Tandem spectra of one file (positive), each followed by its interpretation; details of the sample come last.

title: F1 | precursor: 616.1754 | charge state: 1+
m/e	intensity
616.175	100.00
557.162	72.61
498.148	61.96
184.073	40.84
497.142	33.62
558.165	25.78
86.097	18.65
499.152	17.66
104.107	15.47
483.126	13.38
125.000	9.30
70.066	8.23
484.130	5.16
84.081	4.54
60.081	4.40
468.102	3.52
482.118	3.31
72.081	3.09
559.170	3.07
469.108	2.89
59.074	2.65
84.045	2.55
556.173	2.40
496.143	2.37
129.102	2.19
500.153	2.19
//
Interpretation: By mass alone: 104.107 C5H14NO+, 86.097 C5H12N+, 84.081 C5H10N+, 70.066 C4H8N+, 60.081 C3H10N+. tR 2.8 min.

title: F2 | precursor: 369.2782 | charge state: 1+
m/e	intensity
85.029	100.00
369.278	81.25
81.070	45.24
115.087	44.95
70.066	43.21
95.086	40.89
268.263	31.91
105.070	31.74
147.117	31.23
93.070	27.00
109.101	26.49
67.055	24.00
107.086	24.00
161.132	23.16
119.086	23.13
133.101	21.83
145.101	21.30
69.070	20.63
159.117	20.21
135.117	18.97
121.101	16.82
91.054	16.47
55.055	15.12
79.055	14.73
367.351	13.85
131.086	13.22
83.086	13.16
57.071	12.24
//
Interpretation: By mass alone: 161.132 C12H17+, 159.117 C12H15+, 147.117 C11H15+, 145.101 C11H13+, 135.117 C10H15+, 133.101 C10H13+, 131.086 C10H11+, 121.101 C9H13+, 119.086 C9H11+, 115.087 C5H11N2O+, 109.101 C8H13+, 107.086 C8H11+, 105.070 C8H9+, 95.086 C7H11+, 93.070 C7H9+, 91.054 C7H7+, 85.029 C4H5O2+, 83.086 C6H11+, 81.070 C6H9+, 79.055 C6H7+, 70.066 C4H8N+, 69.070 C5H9+, 67.055 C5H7+, 57.071 C4H9+, 55.055 C4H7+. tR 2.8 min.

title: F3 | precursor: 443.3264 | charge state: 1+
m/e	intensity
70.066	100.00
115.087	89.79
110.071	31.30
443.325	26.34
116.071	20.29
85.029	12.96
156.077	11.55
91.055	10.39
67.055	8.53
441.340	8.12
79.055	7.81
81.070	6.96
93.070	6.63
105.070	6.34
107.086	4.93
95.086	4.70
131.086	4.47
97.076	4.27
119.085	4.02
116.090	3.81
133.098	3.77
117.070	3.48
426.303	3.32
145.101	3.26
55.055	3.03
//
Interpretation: Tentatively the lipid FA 22:6 amide of ornithine (C27H42N2O3, [M+H]+). tR 2.8 min.
Peak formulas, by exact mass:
m/z 443.325 C27H43N2O3+ precursor
m/z 131.086 C10H11+
m/z 119.085 C9H11+
m/z 116.071 C5H10NO2+
m/z 115.087 C5H11N2O+
m/z 107.086 C8H11+
m/z 105.070 C8H9+
m/z 97.076 C5H9N2+
m/z 95.086 C7H11+
m/z 93.070 C7H9+
m/z 91.055 C7H7+
m/z 85.029 C4H5O2+
m/z 81.070 C6H9+
m/z 79.055 C6H7+
m/z 70.066 C4H8N+
m/z 67.055 C5H7+

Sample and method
Organism or sample type: Mus musculus
MS platform: Q Exactive Plus
Run details: time: 17 days after infection; strain: C3H/HeJ; method: C8 column, positive mode, Q Exactive Plus; health: acute Chagas disease; treatment: infected, carnitine; material: liver
Title: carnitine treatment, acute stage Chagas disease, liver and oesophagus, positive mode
